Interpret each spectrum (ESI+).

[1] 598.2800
- +++ [above 40% of base peak]: 126.0541 [C6H8NO2+] 138.0538 144.0653 [C6H10NO3+] 186.0757 [C8H12NO4+] 204.0864 [C8H14NO5+] 233.1500 [C10H21N2O4+]
- ++ [10-40%]: 121.0256 187.1423 197.0409 [C4H9N2O7+] 274.0890
Identity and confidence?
C24H44N3O14+; most likely C24H43N3O14 as [M+H]+. No structure assigned. A better scan would help confirm this. Estimated probability 0.76. Observed at 51 s.

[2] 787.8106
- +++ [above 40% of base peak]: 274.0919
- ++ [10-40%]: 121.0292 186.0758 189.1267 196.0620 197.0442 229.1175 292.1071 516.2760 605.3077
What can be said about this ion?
No confident match or formula. Observed at 60 s.

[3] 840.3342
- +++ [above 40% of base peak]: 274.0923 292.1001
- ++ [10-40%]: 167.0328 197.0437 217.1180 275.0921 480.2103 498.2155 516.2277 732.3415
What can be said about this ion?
Mass differences fit C12H20O10 to 516.2277. Observed at 46 s.

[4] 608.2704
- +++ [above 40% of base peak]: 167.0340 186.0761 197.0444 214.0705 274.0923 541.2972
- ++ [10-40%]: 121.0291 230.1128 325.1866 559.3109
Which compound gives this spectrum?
Not annotated. Observed at 50 s.

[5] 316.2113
- +++ [above 40% of base peak]: 102.0908 [C5H12NO+]
- ++ [10-40%]: 81.0692 [C6H9+] 115.0387 [C5H7O3+] 123.1169 [C9H15+] 128.1069 [C7H14NO+] 173.1293 316.2095 [precursor]
- + [below 10%]: 84.0810 [C5H10N+] 86.0959 [C5H12N+] 124.1202
What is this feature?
Tentative composition C16H30NO5+. Estimated probability 0.52. Observed at 108 s.
Ranked candidates for C16H29NO5 [M+H]+: COC(=O)CCC(=O)OCCN1C(C)(C)CC(O)CC1(C)C, p=0.15; not listed, p=0.85

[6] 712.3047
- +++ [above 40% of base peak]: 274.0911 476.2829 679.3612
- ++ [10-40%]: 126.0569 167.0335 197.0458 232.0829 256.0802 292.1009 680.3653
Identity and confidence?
Unassigned. Observed at 44 s.

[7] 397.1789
- +++ [above 40% of base peak]: 234.1485 [C14H20NO2+]
- ++ [10-40%]: 148.0764 [C9H10NO+] 176.1071 [C11H14NO+] 192.1385 [C12H18NO+] 216.1382 [C14H18NO+] 235.1518
- + [below 10%]: 164.1064 188.1066 [C12H14NO+] 190.1219 204.1025 [C12H14NO2+]
Identity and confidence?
Tentative composition C19H29N2O5S+. Estimated probability 0.56. Observed at 120 s.

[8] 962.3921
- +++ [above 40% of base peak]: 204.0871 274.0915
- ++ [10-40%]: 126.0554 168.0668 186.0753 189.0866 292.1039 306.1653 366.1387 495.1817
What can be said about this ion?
Fragments with one fitting formula: 126.0554 C6H8NO2+. Observed at 41 s.

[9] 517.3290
- +++ [above 40% of base peak]: 126.0221 [C2H8NO3S+] 201.1599 [C10H21N2O2+] 464.2807 [C26H42NO4S+ (loss of 2 H2O + NH3)]
- ++ [10-40%]: 161.1331 [C12H17+] 165.0921 213.1628 [C16H21+] 339.2663 [C24H35O+] 363.2690 462.2661 465.2867
What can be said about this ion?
Ion formula C26H49N2O6S+; adduct and structure open. Class: Steroids and steroid derivatives. Estimated probability 0.99. Observed at 144 s.
Ranked candidates for C26H45NO6S [M+NH4]+: Taurodeoxycholic acid, CC(CCC(=O)NCCS(=O)(=O)O)C1CCC2C3CCC4CC(O)CCC4(C)C3CC(O)C12C, p=0.28; CC(CCC(=O)NCCS(=O)(=O)O)C1CCC2C3C(O)CC4C(O)CCCC4(C)C3CCC12C, p=0.07; CC(CCC(=O)NCCS(=O)(=O)O)C1CCC2C1C(C)CC1C2C(O)CC2CC(O)CCC21C, p=0.07; not listed, p=0.58

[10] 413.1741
- +++ [above 40% of base peak]: 190.1216 [C12H16NO+] 202.1216 [C13H16NO+] 204.1383 [C13H18NO+] 232.1322 [C14H18NO2+] 250.1426 [C14H20NO3+]
- ++ [10-40%]: 120.0808 [C8H10N+] 162.0912 [C10H12NO+] 174.0903 [C11H12NO+] 188.1080 251.1451
Identity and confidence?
Tentative composition C19H29N2O6S+. A better scan would help confirm this. Estimated probability 0.78. Observed at 118 s.

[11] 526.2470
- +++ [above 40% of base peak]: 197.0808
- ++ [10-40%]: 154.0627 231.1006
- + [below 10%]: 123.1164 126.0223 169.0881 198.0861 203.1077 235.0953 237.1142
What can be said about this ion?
Fragments with one fitting formula: 123.1164 C9H15+. Observed at 160 s.

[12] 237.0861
- +++ [above 40% of base peak]: 120.0447 [C7H6NO+]
- ++ [10-40%]: 121.0301 121.0465 162.0536
- + [below 10%]: 92.0488 [C6H6N+] 93.0527 114.9511 122.0314 159.0533 163.0592
Which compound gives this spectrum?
Tentatively 2-[(4-acetamidobenzoyl)amino]acetic acid, CC(=O)Nc1ccc(C(=O)NCC(=O)O)cc1 (C11H12N2O4, [M+H]+). Class: Benzene and substituted derivatives. A better scan would help confirm this. Estimated probability 0.68. Observed at 96 s.
Ranked candidates for C11H12N2O4 [M+H]+: 2-[(4-acetamidobenzoyl)amino]acetic acid, CC(=O)Nc1ccc(C(=O)NCC(=O)O)cc1, p=0.68; not listed, p=0.32

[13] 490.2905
- +++ [above 40% of base peak]: 184.0734
- ++ [10-40%]: 104.1075 [C5H14NO+] 119.0838 124.9967 135.0812 [C9H11O+] 285.2401 431.2158 [C19H37NaO7P+ (loss of C3H9N)]
- + [below 10%]: 146.9802 185.0761 301.2137
Which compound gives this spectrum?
Tentative composition C22H46NNaO7P+. Class: Glycerophospholipids. Estimated probability 0.79. Observed at 184 s.

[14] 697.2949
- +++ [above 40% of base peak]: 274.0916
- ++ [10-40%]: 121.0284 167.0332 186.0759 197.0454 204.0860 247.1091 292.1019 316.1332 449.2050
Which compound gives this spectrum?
Ranked ion formulas (unconfirmed): C29H50N2O15P+, score 0.08. Observed at 102 s.

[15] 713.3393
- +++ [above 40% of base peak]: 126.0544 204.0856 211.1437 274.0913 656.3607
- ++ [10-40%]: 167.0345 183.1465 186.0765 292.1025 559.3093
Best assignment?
Unassigned. Observed at 109 s.

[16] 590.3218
- +++ [above 40% of base peak]: 104.1065 [C5H14NO+] 531.2463 [C27H41NaO7P+ (loss of C3H9N)]
- ++ [10-40%]: 146.9816 [C2H5NaO4P+] 532.2498 590.3202 [precursor]
- + [below 10%]: 105.1112 385.2737 [C25H37O3+] 407.2494 487.2272 533.2543
Annotation?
Tentatively the lipid LPC 22:6 (C30H50NO7P, [M+Na]+). Estimated probability 0.61. Observed at 205 s.

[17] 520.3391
- +++ [above 40% of base peak]: 184.0736 [C5H15NO4P+]
- ++ [10-40%]: 104.1065 [C5H14NO+] 146.9819 313.2730 [C19H37O3+]
- + [below 10%]: 86.0968 124.9997 [C2H6O4P+] 185.0760 314.2750 459.2481 520.3376 [precursor]
What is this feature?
Tentatively the lipid LPC 18:2 (C26H50NO7P, [M+H]+). Estimated probability 0.54. Observed at 209 s.

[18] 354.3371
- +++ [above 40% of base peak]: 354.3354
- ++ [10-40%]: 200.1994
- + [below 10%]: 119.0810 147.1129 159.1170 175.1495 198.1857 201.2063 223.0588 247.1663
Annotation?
Ion formula C22H44NO2+; adduct and structure open. A better scan would help confirm this. Observed at 151 s.

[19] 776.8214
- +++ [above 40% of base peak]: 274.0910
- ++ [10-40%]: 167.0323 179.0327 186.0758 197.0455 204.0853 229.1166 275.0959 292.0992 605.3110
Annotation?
Unknown. Observed at 52 s.

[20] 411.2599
- +++ [above 40% of base peak]: 213.1231 [C10H17N2O3+]
- ++ [10-40%]: 116.0710 [C5H10NO2+] 171.1485 [C9H19N2O+] 203.1032 [C8H15N2O4+] 214.1240 231.0966 [C9H15N2O5+]
- + [below 10%]: 144.0661 [C6H10NO3+] 160.0440 168.0717 219.1317
What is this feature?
[M+H]+ of C20H34N4O5; a weak lead is CC(C)C(N)C(=O)NC(C(=O)N1CCCC1C(=O)N1CCCC1C(=O)O)C(C)C or something close to it. Class: Polypeptides. Estimated probability 0.67. Observed at 100 s.
Ranked candidates for C20H34N4O5 [M+H]+: CC(C)C(N)C(=O)NC(C(=O)N1CCCC1C(=O)N1CCCC1C(=O)O)C(C)C, p=0.67; not listed, p=0.33

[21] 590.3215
- +++ [above 40% of base peak]: 146.9819 [C2H5NaO4P+] 197.0806 [C10H13O4+] 531.2487 [C27H41NaO7P+ (loss of C3H9N)]
- ++ [10-40%]: 86.0969 [C5H12N+] 119.0844 [C9H11+] 385.2725 386.2762 407.2529 [C18H41NaO6P+] 408.2607 532.2488
Which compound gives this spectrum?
Likely the lipid LPC 22:6 (C30H50NO7P, [M+Na]+). Estimated probability 0.76. Observed at 201 s.

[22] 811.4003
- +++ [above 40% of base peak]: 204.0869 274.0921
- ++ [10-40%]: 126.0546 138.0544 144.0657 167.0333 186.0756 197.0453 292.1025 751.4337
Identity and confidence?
Fragments with one fitting formula: 144.0657 C6H10NO3+. Observed at 113 s.

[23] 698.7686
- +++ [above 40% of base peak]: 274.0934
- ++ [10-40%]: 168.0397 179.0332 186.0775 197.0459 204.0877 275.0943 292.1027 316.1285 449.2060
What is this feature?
Fragments with one fitting formula: 168.0397 C6H6N3O3+. Observed at 94 s.

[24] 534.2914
- +++ [above 40% of base peak]: 213.1232 [C10H17N2O3+]
- ++ [10-40%]: 181.0964 [C9H13N2O2+] 214.1266
- + [below 10%]: 116.0698 [C5H10NO2+] 126.0208 145.0978 183.1489 [C10H19N2O+] 209.0913 [C10H13N2O3+] 211.1437 [C11H19N2O2+] 215.1317
Which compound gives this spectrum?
C26H40N5O7+; most likely C26H39N5O7 as [M+H]+. No structure assigned. Estimated probability 0.82. Observed at 116 s.
Ranked candidates for C26H39N5O7 [M+H]+: CC(C)CC(NC(=O)C1CCCN1C(=O)C1CCC(=O)N1)C(=O)N1CCCC1C(=O)N1CCCC1C(=O)O (in silico), p=0.11; CCC(C)C(NC(=O)C1CCCN1C(=O)C1CCC(=O)N1)C(=O)N1CCCC1C(=O)N1CCCC1C(=O)O (in silico), p=0.05; not listed, p=0.84

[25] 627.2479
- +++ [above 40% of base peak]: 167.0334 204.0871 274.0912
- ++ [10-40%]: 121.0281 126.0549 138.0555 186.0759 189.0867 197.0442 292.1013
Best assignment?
Fragments with one fitting formula: 138.0555 C7H8NO2+, 126.0549 C6H8NO2+. Observed at 44 s.

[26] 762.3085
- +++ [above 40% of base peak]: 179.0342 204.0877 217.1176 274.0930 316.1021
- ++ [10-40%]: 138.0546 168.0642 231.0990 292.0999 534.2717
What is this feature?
No annotation. Observed at 103 s.

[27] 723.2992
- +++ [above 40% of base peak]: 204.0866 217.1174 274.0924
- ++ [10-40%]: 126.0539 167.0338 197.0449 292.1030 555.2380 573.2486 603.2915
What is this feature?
Unknown. Observed at 48 s.

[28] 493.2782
- +++ [above 40% of base peak]: 271.2034 281.2247 [C21H29+] 299.2353 [C21H31O+]
- ++ [10-40%]: 159.1163 [C12H15+] 161.1331 [C12H17+] 189.1285 211.1467 225.1636 [C17H21+] 300.2407 317.2467 [C21H33O2+]
Annotation?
Tentative composition C27H41O8+. A better scan would help confirm this. Estimated probability 0.80. Observed at 141 s.

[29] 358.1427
- +++ [above 40% of base peak]: 116.0708 [C5H10NO2+] 167.0816 [C8H11N2O2+] 229.1537 [C11H21N2O3+]
- ++ [10-40%]: 104.0525 [C4H10NS+] 117.0738 120.0810 [C8H10N+]
- + [below 10%]: 158.0921 [C6H12N3O2+] 181.0977 [C9H13N2O2+] 230.1584 263.1408
What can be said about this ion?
C15H24N3O5S+; most likely C15H23N3O5S as [M+H]+. No structure assigned. A better scan would help confirm this. Estimated probability 0.71. Observed at 113 s.

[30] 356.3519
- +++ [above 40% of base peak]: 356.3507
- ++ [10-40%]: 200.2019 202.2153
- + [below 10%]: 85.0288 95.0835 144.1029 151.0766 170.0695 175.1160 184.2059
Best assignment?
Ion formula C22H46NO2+; adduct and structure open. Observed at 147 s.

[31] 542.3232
- +++ [above 40% of base peak]: 184.0730 [C5H15NO4P+]
- ++ [10-40%]: 104.1074 [C5H14NO+] 185.0766
- + [below 10%]: 86.0972 [C5H12N+] 124.9986 146.9793 258.1138 481.2314 524.3118 542.3214 [precursor]
Best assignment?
C28H49NO7P+; most likely C28H48NO7P as [M+H]+. No structure assigned. Class: Glycerophospholipids. A better scan would help confirm this. Estimated probability 0.70. Observed at 188 s.

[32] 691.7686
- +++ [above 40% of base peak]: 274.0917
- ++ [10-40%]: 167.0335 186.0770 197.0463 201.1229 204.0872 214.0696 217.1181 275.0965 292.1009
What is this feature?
Unassigned. Observed at 54 s.

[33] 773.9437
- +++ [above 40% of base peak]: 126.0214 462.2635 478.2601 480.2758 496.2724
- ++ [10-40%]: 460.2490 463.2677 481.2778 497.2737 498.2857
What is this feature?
No confident match or formula. Observed at 130 s.

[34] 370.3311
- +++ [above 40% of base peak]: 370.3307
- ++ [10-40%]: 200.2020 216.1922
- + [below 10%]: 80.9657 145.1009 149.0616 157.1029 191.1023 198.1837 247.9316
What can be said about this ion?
Tentative composition C22H44NO3+. A better scan would help confirm this. Observed at 146 s.

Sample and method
Species: Mus musculus
Acquired on: impact
Material: feces
Genotype: ApoE knockout
Data set: ApoE-Knockout Mice Hypoxia Antibiotics
Keywords: Fecal, Mouse, Hypoxia
MassIVE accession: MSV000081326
